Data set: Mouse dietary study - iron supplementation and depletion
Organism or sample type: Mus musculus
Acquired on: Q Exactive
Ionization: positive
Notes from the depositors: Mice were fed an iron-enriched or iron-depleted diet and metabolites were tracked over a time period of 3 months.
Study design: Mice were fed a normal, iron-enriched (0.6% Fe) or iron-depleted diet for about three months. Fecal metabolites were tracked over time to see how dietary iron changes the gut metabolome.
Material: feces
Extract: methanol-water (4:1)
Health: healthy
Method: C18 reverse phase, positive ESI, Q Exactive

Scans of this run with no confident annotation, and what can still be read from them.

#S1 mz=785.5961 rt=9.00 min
357.279|100 (C24H37O2+)
525.508|26
339.268|12 (C24H35O+)
321.258|7 (C24H33+)
149.133|7 (C11H17+)
215.180|7 (C16H23+)
221.154|6 (C14H21O2+)
163.148|6 (C12H19+)
453.401|6
135.118|5 (C10H15+)
524.930|5
637.895|5
303.326|4
408.668|4
524.509|4
219.972|4
560.775|4
235.071|4
Ion formula C48H81O8+; adduct and structure open. This scan alone may not settle the call. Estimated probability 0.93.
Structure candidates for C24H40O4 [2M+H]+, most likely first: Deoxycholic acid, CC(CCC(=O)O)C1CCC2C3CCC4CC(O)CCC4(C)C3CC(O)C12C: 0.30 | other: 0.70

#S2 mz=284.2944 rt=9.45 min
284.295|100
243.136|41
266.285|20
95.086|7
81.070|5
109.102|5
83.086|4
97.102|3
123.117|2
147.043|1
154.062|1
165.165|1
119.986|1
Ion formula C18H38NO+; adduct and structure open. May be an in-source fragment.

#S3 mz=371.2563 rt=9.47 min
371.258|100 (C24H35O3+ precursor)
149.096|54 (C10H13O+)
235.170|34 (C15H23O2+)
353.248|10 (C24H33O2+ (loss of H2O))
175.149|7 (C13H19+)
81.071|7 (C6H9+)
161.096|7 (C11H13O+)
217.159|7 (C15H21O+)
135.117|6 (C10H15+)
189.128|6 (C13H17O+)
119.086|6 (C9H11+)
175.113|6 (C12H15O+)
93.070|6 (C7H9+)
335.239|6 (C24H31O+ (loss of 2 H2O))
95.086|5 (C7H11+)
159.117|5 (C12H15+)
163.112|5 (C11H15O+)
97.065|5 (C6H9O+)
147.117|4 (C11H15+)
124.087|4
107.086|4 (C8H11+)
101.060|4 (C5H9O2+)
311.312|3
121.102|3 (C9H13+)
147.080|3 (C10H11O+)
161.132|3 (C12H17+)
145.102|3 (C11H13+)
211.149|3 (C16H19+)
185.131|3
294.053|3
199.148|3 (C15H19+)
157.102|3 (C12H13+)
251.152|3
[M+H]+ of C24H34O3, probably 3-oxochola-4,6-dien-24-oate, CC(CCC(=O)O)C1CCC2C3C=CC4=CC(=O)CCC4(C)C3CCC12C. Likely class: Steroids and steroid derivatives. Estimated probability 0.85.
Structure candidates for C24H34O3 [M+H]+, most likely first: 3-oxochola-4,6-dien-24-oate, CC(CCC(=O)O)C1CCC2C3C=CC4=CC(=O)CCC4(C)C3CCC12C: 0.85 | other: 0.15

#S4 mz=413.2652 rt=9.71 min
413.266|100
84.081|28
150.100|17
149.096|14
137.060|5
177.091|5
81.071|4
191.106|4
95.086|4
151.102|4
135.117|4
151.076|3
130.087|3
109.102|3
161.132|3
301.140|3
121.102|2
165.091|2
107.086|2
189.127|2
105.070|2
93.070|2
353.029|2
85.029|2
Tentative formulas, best first: C21H37N2O6+, score 0.53. If right, neutral C21H36N2O6, [M+H]+. If C21H37N2O6+: fragment formulas: 301.140 C13H21N2O6+, 177.091 C11H13O2+, 165.091 C10H13O2+, 161.132 C12H17+, 151.076 C9H11O2+, 149.096 C10H13O+, 137.060 C8H9O2+, 135.117 C10H15+, 130.087 C6H12NO2+, 121.102 C9H13+, 109.102 C8H13+, 107.086 C8H11+, 105.070 C8H9+, 95.086 C7H11+, 93.070 C7H9+, 85.029 C4H5O2+, 84.081 C5H10N+, 81.071 C6H9+.

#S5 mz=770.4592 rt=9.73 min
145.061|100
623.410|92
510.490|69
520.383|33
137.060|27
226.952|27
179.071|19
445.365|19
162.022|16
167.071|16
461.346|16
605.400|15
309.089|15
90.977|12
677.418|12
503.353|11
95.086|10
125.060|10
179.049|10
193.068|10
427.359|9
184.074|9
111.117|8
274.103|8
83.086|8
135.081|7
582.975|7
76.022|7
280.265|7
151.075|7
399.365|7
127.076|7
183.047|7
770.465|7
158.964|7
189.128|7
By mass alone: 145.061 C5H9N2O3+, 135.081 C9H11O+, 127.076 C7H11O2+, 125.060 C7H9O2+, 111.117 C8H15+, 95.086 C7H11+, 83.086 C6H11+.

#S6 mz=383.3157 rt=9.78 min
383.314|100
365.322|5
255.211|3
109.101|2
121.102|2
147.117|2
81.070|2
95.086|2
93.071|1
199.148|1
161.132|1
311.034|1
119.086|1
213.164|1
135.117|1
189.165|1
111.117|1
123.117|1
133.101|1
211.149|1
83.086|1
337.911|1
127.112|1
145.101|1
By mass alone: 161.132 C12H17+, 147.117 C11H15+, 145.101 C11H13+, 135.117 C10H15+, 133.101 C10H13+, 127.112 C8H15O+, 123.117 C9H15+, 121.102 C9H13+, 119.086 C9H11+, 111.117 C8H15+, 109.101 C8H13+, 95.086 C7H11+, 93.071 C7H9+, 83.086 C6H11+, 81.070 C6H9+.

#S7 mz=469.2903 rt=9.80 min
155.011|100 (C3H8O5P+)
98.985|49 (H4O4P+)
173.021|15 (C3H10O6P+)
229.047|14 (C6H14O7P+)
83.086|7 (C6H11+)
97.102|6 (C7H13+)
81.070|4
109.102|3
95.086|3
165.092|2
111.117|2
121.102|2
Tentatively the lipid LPG O-16:1 (C22H45O8P, [M+H]+). Estimated probability 0.69.

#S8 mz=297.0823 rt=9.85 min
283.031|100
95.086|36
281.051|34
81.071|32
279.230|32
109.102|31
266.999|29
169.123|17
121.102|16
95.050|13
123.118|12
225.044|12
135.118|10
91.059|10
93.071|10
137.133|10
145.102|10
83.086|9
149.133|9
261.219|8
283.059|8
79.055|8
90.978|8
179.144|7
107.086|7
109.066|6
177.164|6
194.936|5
By mass alone: 95.086 C7H11+, 95.050 C6H7O+, 93.071 C7H9+, 83.086 C6H11+, 81.071 C6H9+, 79.055 C6H7+.

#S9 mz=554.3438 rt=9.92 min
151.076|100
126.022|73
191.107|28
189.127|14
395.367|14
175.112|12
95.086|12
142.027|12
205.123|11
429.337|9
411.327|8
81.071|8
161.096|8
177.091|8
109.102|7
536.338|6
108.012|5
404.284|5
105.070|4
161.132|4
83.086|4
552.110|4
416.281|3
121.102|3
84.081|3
By mass alone: 109.102 C8H13+, 95.086 C7H11+, 81.071 C6H9+.

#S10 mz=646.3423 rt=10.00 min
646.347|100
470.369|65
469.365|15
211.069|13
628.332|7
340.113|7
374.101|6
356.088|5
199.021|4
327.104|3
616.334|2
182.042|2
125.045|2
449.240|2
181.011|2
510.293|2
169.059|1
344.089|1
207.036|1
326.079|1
Precursor loses H2O to 628.332.

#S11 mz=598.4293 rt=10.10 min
369.352|100 (C27H45+)
81.071|29 (C6H9+)
161.133|16 (C12H17+)
95.086|16 (C7H11+)
175.149|14 (C13H19+)
243.211|14 (C18H27+)
135.117|12 (C10H15+)
109.102|9 (C8H13+)
215.180|9 (C16H23+)
147.117|8 (C11H15+)
97.102|8 (C7H13+)
257.227|8 (C19H29+)
107.086|8 (C8H11+)
189.165|7 (C14H21+)
163.149|7 (C12H19+)
149.133|7 (C11H17+)
287.274|7 (C21H35+)
123.117|7 (C9H15+)
203.180|7 (C15H23+)
387.363|7 (C27H47O+)
83.086|6 (C6H11+)
121.102|6 (C9H13+)
104.108|6
259.242|6 (C19H31+)
200.952|5
229.195|5 (C17H25+)
233.227|5 (C17H29+)
125.133|5 (C9H17+)
201.164|5 (C15H21+)
313.290|5 (C23H37+)
93.070|5 (C7H9+)
273.257|4 (C20H33+)
133.101|4 (C10H13+)
217.196|4 (C16H25+)
105.071|4 (C8H9+)
111.117|4
Ion formula probably C33H60NO8+. Another ion of the same compound would help confirm this. Estimated probability 0.66.

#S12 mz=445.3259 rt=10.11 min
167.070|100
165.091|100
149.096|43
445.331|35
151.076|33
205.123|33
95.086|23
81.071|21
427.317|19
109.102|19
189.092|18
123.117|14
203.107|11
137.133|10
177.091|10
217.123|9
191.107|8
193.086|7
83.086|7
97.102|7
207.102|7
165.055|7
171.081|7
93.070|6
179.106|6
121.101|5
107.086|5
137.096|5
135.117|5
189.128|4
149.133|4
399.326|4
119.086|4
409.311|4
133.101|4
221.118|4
Precursor loses H2O to 427.317. Tentative formulas, best first: C23H45N2O6+, score 0.72. If right, neutral C23H44N2O6, [M+H]+. If C23H45N2O6+: fragments: 427.317 C23H43N2O5+, 217.123 C14H17O2+, 207.102 C12H15O3+, 205.123 C13H17O2+, 203.107 C13H15O2+, 193.086 C11H13O3+, 191.107 C12H15O2+, 189.128 C13H17O+, 189.092 C12H13O2+, 179.106 C11H15O2+, 177.091 C11H13O2+, 171.081 C12H11O+, 167.070 C9H11O3+, 165.091 C10H13O2+, 165.055 C9H9O3+, 151.076 C9H11O2+, 149.133 C11H17+, 149.096 C10H13O+, 137.133 C10H17+, 137.096 C9H13O+, 135.117 C10H15+, 133.101 C10H13+, 123.117 C9H15+, 121.101 C9H13+, 119.086 C9H11+, 109.102 C8H13+, 107.086 C8H11+, 97.102 C7H13+, 95.086 C7H11+, 93.070 C7H9+, 83.086 C6H11+, 81.071 C6H9+.

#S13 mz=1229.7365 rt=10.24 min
204.087|100 (C8H14NO5+)
186.076|83 (C8H12NO4+)
366.140|79 (C14H24NO10+)
138.055|52 (C7H8NO2+)
144.066|49 (C6H10NO3+)
126.055|43 (C6H8NO2+)
250.253|24 (C17H32N+)
168.065|17 (C8H10NO3+)
98.061|9 (C5H8NO+)
84.045|8 (C4H6NO+)
96.045|6 (C5H6NO+)
522.488|5
97.029|5 (C5H5O2+)
127.039|4
504.481|4
729.808|4
108.045|3
238.253|3
226.150|3
353.238|3
264.269|3
308.976|3
81.102|3
94.117|3
297.741|3
96.981|2
Ion formula probably C59H109N2O24+. Estimated probability 0.59.

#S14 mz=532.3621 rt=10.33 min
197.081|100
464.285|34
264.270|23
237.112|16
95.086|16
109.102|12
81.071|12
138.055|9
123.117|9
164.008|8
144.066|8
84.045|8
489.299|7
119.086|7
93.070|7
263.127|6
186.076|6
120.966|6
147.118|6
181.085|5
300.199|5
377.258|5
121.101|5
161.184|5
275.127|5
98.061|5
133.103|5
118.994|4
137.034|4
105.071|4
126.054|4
By mass alone: 144.066 C6H10NO3+, 138.055 C7H8NO2+, 123.117 C9H15+, 119.086 C9H11+, 109.102 C8H13+, 95.086 C7H11+, 93.070 C7H9+, 84.045 C4H6NO+, 81.071 C6H9+.

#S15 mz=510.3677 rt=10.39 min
142.027|100 (C2H9NO4P+)
369.352|33 (C27H45+)
147.117|15 (C11H15+)
161.133|14 (C12H17+)
135.117|11 (C10H15+)
95.086|11 (C7H11+)
149.096|11 (C10H13O+)
81.071|11 (C6H9+)
109.102|10 (C8H13+)
149.133|7 (C11H17+)
121.102|5 (C9H13+)
133.101|5 (C10H13+)
175.149|5 (C13H19+)
83.086|5 (C6H11+)
123.117|4 (C9H15+)
107.086|4 (C8H11+)
189.164|4
105.070|4
119.086|4
215.180|4
111.118|3
163.149|3
93.071|3
243.211|3
97.102|3
104.107|3
233.227|3
257.227|3
259.244|3
273.258|2
85.102|2
145.101|2
374.215|2
79.055|2
165.164|2
151.148|2
Likely CC(C)CCCC(C)C1CCC2C3CC=C4CC(OP(=O)(O)OCCN)CCC4(C)C3CCC12C or a close isomer (C29H52NO4P, [M+H]+). Likely class: Steroids and steroid derivatives. Estimated probability 0.83.
Structure candidates for C29H52NO4P [M+H]+, most likely first: CC(C)CCCC(C)C1CCC2C3CC=C4CC(OP(=O)(O)OCCN)CCC4(C)C3CCC12C: 0.38 | other: 0.62

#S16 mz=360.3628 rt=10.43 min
360.363|100 (C25H46N+ precursor)
91.055|37 (C7H7+)
268.300|25 (C18H38N+ (loss of C7H8))
Cetalkonium, CCCCCCCCCCCCCCCC[N+](C)(C)Cc1ccccc1 or a close isomer (C25H46N, [M]+). Likely class: Benzene and substituted derivatives. Estimated probability 0.97.
Structure candidates for C25H46N [M]+, most likely first: Cetalkonium, CCCCCCCCCCCCCCCC[N+](C)(C)Cc1ccccc1: 0.97 | other: 0.03
